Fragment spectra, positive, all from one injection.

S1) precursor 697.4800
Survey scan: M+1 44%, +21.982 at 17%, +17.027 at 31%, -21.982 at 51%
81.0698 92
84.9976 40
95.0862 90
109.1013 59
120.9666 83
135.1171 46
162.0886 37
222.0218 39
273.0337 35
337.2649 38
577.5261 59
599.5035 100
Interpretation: Tentative composition C37H71NaO8P+. Likely class: Glycerophospholipids. tR 332 s. Energy setting: 30.
Peaks: 599.5035 C37H68NaO4+ (loss of H3PO4); 135.1171 C10H15+; 109.1013 C8H13+; 95.0862 C7H11+; 81.0698 C6H9+

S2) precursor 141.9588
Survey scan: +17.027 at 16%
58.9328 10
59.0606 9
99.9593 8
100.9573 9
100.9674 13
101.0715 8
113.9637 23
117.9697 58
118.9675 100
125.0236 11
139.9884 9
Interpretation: Reads as inorganic or metal-containing ion. tR 336 s. Energy setting: 30.

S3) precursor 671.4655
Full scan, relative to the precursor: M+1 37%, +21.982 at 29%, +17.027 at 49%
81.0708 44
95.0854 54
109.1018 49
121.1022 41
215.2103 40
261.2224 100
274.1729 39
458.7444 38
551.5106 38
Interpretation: Tentative composition C37H68O8P+. tR 332 s. Energy setting: 30.
Peaks: 274.1729 C21H22+•; 261.2224 C18H29O+; 121.1022 C9H13+; 109.1018 C8H13+; 95.0854 C7H11+; 81.0708 C6H9+
Chance of each structure for C37H67O8P [M+H]+: CCCCC=CCC=CCCCCCCCC(=O)OC(COC(=O)CCCCCCCC=CCCCCCC)COP(=O)(O)OC (12%); other (88%)

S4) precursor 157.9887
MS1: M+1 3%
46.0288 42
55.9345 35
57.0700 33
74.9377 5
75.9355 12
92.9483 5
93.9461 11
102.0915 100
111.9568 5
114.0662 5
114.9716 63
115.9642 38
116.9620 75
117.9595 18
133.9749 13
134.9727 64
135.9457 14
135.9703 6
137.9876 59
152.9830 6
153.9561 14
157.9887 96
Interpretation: Reads as inorganic or metal-containing ion. tR 336 s. Energy setting: 30.

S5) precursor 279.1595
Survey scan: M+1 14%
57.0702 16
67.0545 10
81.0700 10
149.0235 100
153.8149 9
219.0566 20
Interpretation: [M+H]+ of C16H22O4; probably Dibutyl phthalate, CCCCOC(=O)c1ccccc1C(=O)OCCCC or a near isomer. Likely class: Benzene and substituted derivatives. tR 335 s. Energy setting: 30.
Peaks: 149.0235 C8H5O3+; 81.0700 C6H9+; 67.0545 C5H7+; 57.0702 C4H9+
Chance of each structure for C16H22O4 [M+H]+: Dibutyl phthalate, CCCCOC(=O)c1ccccc1C(=O)OCCCC (80%); Diisobutyl phthalate, CC(C)COC(=O)c1ccccc1C(=O)OCC(C)C (6%); other (14%)

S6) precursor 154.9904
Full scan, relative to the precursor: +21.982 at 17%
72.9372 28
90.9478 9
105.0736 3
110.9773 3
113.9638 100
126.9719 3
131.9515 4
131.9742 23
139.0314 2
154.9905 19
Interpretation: Reads as inorganic or metal-containing ion. tR 335 s. Energy setting: 30.

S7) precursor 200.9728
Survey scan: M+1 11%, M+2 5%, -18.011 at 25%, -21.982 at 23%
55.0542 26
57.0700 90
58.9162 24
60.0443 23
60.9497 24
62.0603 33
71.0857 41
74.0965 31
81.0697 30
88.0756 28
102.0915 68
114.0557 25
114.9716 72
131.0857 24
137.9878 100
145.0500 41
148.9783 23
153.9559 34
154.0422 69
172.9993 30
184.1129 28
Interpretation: Mass differences fit C3H2O3 to 114.9716. Formula: undetermined. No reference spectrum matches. tR 332 s. Energy setting: 30.

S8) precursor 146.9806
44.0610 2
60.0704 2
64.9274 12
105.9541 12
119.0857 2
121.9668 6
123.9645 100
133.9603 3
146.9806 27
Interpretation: Probably not a sample metabolite as such: magnesium adduct ion, MgC2H4N2O2Cl+. tR 333 s. Energy setting: 30.

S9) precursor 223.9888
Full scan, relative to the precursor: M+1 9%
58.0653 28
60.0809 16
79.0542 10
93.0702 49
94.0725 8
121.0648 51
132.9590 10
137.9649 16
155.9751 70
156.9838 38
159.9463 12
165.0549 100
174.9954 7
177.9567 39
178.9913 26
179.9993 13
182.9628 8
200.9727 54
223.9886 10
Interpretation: Mass differences fit CO2 to 179.9993. Formula: undetermined. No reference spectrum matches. tR 334 s. Energy setting: 30.

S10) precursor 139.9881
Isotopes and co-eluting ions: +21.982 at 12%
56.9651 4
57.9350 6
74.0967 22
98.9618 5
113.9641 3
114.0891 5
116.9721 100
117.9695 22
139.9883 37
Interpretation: Reads as inorganic or metal-containing ion. tR 333 s. Energy setting: 30.

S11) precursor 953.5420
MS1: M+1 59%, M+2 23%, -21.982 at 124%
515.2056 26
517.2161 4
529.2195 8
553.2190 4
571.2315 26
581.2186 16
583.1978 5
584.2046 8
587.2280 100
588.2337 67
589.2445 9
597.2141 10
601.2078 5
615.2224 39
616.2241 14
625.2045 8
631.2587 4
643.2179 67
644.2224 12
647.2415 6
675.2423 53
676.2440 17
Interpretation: Tentative composition C56H74N4NaO8+. Another ion of the same compound would help confirm this. tR 335 s. Energy setting: 30.
Peaks: 675.2423 C36H36N4NaO8+; 647.2415 C38H35N2O8+; 643.2179 C35H32N4NaO7+; 615.2224 C34H32N4NaO6+; 587.2280 C33H32N4NaO5+; 581.2186 C35H33O8+; 529.2195 C30H34NaO7+

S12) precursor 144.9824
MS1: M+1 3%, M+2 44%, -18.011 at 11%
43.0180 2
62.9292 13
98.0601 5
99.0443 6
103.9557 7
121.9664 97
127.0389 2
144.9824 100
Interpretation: Reads as inorganic or metal-containing ion. tR 333 s. Energy setting: 30.

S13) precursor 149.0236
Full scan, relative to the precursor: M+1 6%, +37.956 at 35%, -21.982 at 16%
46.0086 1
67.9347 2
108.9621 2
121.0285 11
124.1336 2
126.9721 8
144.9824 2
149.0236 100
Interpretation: Ion formula C8H5O3+; adduct and structure open. tR 332 s. Energy setting: 30.

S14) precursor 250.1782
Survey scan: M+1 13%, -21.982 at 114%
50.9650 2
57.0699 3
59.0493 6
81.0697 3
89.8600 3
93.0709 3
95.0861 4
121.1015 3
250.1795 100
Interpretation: Likely formula C13H25NO2 ([M+Na]+, ion C13H25NNaO2+). Another ion of the same compound would help confirm this. tR 331 s. Energy setting: 30.
Peaks: 250.1795 precursor; 121.1015 C9H13+; 95.0861 C7H11+; 93.0709 C7H9+; 81.0697 C6H9+; 59.0493 C3H7O+; 57.0699 C4H9+

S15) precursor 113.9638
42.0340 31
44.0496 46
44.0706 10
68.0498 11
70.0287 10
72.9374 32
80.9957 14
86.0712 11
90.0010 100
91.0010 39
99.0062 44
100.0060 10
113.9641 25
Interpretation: Formula: undetermined. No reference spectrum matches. tR 333 s. Energy setting: 30.

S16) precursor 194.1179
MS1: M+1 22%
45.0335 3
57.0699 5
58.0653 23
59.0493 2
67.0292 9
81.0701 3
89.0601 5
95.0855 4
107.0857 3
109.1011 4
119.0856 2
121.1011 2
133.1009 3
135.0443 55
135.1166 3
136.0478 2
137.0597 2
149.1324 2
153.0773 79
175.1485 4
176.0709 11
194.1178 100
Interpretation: Likely formula C11H16NO2 ([M]+, ion C11H16NO2+). tR 332 s. Energy setting: 30.

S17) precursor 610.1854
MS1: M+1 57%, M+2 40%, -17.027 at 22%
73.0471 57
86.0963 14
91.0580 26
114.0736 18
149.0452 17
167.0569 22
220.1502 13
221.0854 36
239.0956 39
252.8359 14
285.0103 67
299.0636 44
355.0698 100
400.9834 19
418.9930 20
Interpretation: Reads as siloxane background ion. tR 333 s. Energy setting: 30.

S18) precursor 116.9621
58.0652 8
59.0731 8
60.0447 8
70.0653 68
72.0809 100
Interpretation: Formula: undetermined. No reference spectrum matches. tR 332 s. Energy setting: 30.

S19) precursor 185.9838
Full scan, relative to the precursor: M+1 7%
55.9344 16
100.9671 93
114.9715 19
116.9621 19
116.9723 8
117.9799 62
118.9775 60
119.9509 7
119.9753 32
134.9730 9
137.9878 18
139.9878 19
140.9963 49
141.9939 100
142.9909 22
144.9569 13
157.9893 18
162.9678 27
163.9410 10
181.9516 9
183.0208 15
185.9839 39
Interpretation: Reads as inorganic or metal-containing ion. tR 333 s. Energy setting: 30.

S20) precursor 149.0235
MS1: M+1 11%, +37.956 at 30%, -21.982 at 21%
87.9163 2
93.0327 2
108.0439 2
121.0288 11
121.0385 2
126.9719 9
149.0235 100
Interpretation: Ion formula C8H5O3+; adduct and structure open. tR 336 s. Energy setting: 30.

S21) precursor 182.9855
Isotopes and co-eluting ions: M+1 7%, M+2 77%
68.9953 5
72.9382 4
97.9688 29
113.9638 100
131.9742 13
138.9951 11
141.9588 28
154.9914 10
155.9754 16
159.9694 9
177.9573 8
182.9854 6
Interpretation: Reads as inorganic or metal-containing ion. tR 334 s. Energy setting: 30.

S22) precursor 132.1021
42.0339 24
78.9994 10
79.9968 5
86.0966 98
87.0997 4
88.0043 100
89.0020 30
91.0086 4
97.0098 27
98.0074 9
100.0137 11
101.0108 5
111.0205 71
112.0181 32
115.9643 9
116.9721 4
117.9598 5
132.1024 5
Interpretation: Ion formula C6H14NO2+; adduct and structure open. Some main peaks are unassigned, so the spectrum may be mixed. The spectrum may be mixed. tR 332 s. Energy setting: 30.

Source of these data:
Sample origin: Staphylococcus xylosus
MS platform: Thermo Orbitrap Exploris 120
Run details: group: psychrophile; treatment: psychrophilic isolate inoculated, 6.5 C for 10 days; method: positive ion mode; strain: isolate E63; material: sterilized milk culture; chromatography: Reversed phase; ACQUITY UPLC HSS T3 (150 x 2.1mm,1.8um)
Dataset: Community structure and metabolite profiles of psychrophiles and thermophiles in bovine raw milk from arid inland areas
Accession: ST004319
